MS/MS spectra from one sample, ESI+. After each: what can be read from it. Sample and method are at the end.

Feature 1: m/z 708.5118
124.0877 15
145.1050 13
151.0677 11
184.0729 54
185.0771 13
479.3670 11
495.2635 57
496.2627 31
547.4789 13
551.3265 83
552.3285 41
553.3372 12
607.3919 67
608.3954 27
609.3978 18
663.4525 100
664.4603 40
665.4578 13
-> Mass differences fit C2H7N to 663.4525. Observed at 10.4 min.

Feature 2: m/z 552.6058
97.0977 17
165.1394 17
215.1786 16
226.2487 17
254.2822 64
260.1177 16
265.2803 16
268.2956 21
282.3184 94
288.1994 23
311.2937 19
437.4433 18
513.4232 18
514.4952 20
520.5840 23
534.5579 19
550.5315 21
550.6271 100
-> Small ions: 165.1394 C10H17N2+. Observed at 11.8 min.

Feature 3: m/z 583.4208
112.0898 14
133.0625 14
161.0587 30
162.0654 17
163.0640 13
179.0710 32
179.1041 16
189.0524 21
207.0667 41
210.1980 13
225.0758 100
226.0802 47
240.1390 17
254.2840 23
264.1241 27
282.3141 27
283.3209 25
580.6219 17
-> Tentative composition C33H59O8+. Another ion of the same compound would help confirm this. Much of the strong signal is not assigned to this ion. Observed at 10.5 min.

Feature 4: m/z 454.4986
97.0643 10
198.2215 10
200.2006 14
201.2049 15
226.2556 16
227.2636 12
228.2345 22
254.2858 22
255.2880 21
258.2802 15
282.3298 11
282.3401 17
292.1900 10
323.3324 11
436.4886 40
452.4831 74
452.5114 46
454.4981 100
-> Tentative composition C30H64NO+. Observed at 11.9 min.

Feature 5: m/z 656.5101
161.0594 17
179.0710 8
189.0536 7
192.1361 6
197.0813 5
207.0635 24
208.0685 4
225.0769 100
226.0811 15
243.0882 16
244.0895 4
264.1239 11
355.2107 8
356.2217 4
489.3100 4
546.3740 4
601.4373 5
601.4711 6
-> C37H70NO8+; most likely C37H66O8 as [M+NH4]+. No structure assigned. Likely class: Carboxylic acids and derivatives. Observed at 11.7 min.
Peaks: 161.0594 C10H9O2+; 179.0710 C10H11O3+; 189.0536 C11H9O3+; 197.0813 C10H13O4+; 207.0635 C11H11O4+; 225.0769 C11H13O5+; 243.0882 C14H13NO3+•; 264.1239 C14H18NO4+; 355.2107 C19H31O6+; 356.2217 C22H30NO3+

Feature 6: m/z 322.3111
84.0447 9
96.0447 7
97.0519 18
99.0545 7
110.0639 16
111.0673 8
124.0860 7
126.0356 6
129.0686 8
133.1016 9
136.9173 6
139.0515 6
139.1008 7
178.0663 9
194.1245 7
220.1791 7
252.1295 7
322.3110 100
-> Small ions: 84.0447 C4H6NO+. Observed at 11.1 min.

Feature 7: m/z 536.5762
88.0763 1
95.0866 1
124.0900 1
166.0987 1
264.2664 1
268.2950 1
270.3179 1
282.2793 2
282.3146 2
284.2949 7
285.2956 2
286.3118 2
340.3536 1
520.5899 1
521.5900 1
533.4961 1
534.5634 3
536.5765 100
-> [M+H]+ of C36H73NO; a weak lead is N-octadecyloctadecanamide, CCCCCCCCCCCCCCCCCCNC(=O)CCCCCCCCCCCCCCCCC or something close to it. Likely class: Fatty Acyls. Observed at 10.5 min.
Chance of each structure for C36H73NO [M+H]+: 68% N-octadecyloctadecanamide, CCCCCCCCCCCCCCCCCCNC(=O)CCCCCCCCCCCCCCCCC; 32% none of these
Peaks: 88.0763 C4H10NO+; 95.0866 C7H11+; 264.2664 C18H34N+; 282.2793 C18H36NO+; 282.3146 C19H40N+; 284.2949 C18H38NO+; 286.3118 C18H40NO+; 536.5765 C36H74NO+ precursor

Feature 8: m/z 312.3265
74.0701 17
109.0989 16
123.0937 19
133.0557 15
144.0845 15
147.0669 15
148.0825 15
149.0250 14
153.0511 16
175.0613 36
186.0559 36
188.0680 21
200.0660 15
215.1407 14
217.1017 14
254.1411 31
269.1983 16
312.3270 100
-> Tentative composition C20H42NO+. This scan alone may not settle the call. Much of the strong signal is not assigned to this ion. Observed at 10.6 min.

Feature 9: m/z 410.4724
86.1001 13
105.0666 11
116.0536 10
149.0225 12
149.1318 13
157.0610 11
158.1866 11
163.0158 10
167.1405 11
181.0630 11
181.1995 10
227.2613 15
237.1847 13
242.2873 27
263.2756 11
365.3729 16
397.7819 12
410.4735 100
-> Tentative composition C28H60N+. Much of the strong signal is not assigned to this ion. Observed at 11.1 min.

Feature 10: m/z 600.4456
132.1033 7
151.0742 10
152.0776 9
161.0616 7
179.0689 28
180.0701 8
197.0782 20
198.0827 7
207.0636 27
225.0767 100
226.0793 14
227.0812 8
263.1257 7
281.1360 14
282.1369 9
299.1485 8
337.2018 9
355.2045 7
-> C33H62NO8+; most likely C33H58O8 as [M+NH4]+. No structure assigned. This scan alone may not settle the call. Observed at 10.4 min.
Peaks: 151.0742 C9H11O2+; 179.0689 C10H11O3+; 207.0636 C11H11O4+; 225.0767 C11H13O5+; 263.1257 C15H19O4+; 281.1360 C15H21O5+; 299.1485 C15H23O6+

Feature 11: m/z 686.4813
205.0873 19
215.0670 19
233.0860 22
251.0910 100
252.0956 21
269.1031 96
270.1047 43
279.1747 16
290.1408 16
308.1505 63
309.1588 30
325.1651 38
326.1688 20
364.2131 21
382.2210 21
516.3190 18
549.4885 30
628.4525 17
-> No annotation. Observed at 10.4 min.

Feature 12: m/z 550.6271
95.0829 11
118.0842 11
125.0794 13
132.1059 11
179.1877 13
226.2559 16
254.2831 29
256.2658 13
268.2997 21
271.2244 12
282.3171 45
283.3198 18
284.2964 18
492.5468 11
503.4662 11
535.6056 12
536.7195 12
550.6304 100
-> Tentative composition C38H80N+. Much of the strong signal is not assigned to this ion. Observed at 11.2 min.

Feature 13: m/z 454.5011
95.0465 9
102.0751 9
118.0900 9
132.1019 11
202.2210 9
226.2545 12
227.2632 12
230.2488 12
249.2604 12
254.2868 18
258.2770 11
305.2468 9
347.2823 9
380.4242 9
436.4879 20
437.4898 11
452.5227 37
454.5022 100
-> Mass differences fit H2O to 436.4879. Observed at 11.4 min.

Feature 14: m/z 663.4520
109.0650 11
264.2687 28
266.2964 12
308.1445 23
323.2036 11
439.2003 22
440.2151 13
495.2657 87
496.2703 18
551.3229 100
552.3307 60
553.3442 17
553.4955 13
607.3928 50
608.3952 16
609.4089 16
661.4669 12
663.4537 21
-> Tentative composition C42H64O4P+. Observed at 10.4 min.

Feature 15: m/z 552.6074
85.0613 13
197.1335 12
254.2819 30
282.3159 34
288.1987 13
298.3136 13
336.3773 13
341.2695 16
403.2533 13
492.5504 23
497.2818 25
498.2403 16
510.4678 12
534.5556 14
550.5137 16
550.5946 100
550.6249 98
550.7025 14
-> Tentative composition C37H78NO+. Much of the strong signal is not assigned to this ion. Observed at 10.8 min.

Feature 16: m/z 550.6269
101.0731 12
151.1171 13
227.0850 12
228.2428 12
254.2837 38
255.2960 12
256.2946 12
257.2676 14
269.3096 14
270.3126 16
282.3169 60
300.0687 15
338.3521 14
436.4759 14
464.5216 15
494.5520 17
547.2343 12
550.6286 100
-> Tentative composition C38H80N+. Much of the strong signal is not assigned to this ion. Observed at 11.7 min.

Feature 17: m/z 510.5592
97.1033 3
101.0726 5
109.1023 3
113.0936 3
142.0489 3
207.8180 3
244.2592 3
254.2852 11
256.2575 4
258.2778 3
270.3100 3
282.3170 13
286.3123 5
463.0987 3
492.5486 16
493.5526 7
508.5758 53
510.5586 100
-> Tentative composition C34H72NO+. This scan alone may not settle the call. Observed at 11.3 min.

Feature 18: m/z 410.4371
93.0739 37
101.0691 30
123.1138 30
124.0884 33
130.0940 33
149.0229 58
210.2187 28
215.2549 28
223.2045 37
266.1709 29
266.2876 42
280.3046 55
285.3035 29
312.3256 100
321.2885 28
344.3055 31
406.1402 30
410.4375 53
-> Tentative composition C27H56NO+. This scan alone may not settle the call. Observed at 11.7 min.

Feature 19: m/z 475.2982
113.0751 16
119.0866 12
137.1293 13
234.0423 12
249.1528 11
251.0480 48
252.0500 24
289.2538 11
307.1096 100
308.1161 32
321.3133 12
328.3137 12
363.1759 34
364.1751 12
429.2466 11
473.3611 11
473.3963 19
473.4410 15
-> Tentative composition C28H44O4P+. Observed at 10.8 min.

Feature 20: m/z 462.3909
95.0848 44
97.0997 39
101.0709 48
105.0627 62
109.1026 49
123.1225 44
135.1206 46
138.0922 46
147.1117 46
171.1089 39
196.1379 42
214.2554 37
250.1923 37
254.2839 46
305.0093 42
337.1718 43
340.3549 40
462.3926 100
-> Tentative composition C27H53NNaO3+. Another ion of the same compound would help confirm this. Much of the strong signal is not assigned to this ion. Observed at 10.7 min.

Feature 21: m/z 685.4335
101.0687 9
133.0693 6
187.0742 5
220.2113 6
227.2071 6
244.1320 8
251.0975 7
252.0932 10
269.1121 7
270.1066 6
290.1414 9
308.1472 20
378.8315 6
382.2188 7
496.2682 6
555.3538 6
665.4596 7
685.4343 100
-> Tentative composition C42H63NaO4P+. Another ion of the same compound would help confirm this. Observed at 10.4 min.

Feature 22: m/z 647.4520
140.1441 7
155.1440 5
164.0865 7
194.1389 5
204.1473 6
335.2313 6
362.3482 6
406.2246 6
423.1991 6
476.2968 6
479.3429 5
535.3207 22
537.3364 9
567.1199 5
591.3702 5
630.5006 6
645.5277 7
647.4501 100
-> Tentative composition C36H64NaO8+. Another ion of the same compound would help confirm this. Observed at 11.3 min.

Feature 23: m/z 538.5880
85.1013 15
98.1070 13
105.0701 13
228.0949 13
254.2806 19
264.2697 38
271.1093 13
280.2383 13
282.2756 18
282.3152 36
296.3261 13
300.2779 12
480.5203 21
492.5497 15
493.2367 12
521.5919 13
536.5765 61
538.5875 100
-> Tentative composition C36H76NO+. This scan alone may not settle the call. Observed at 12.1 min.

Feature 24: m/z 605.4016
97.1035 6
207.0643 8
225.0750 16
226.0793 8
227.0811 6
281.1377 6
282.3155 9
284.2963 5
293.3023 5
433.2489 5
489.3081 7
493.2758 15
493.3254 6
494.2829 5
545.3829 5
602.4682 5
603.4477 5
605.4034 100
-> Tentative composition C33H58NaO8+. Another ion of the same compound would help confirm this. Observed at 10.4 min.
Peaks: 207.0643 C11H11O4+; 225.0750 C11H13O5+; 493.2758 C25H42NaO8+ (loss of C8H16); 494.2829 C25H43NaO8+•; 605.4034 C33H58NaO8+ precursor

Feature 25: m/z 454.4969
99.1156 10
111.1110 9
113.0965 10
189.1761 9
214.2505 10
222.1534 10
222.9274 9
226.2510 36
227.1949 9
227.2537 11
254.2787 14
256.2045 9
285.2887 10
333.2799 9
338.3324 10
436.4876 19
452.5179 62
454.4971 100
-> Tentative composition C30H64NO+. This scan alone may not settle the call. Observed at 10.9 min.

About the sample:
Organism: Pseudomonas aeruginosa
Acquired on: maXis
Sample metadata: treatment: no bicarbonate (control); strain: PACF08
Study: Bicarbonate and Pseudomonas 3D
Tags: 3D Microbial culture
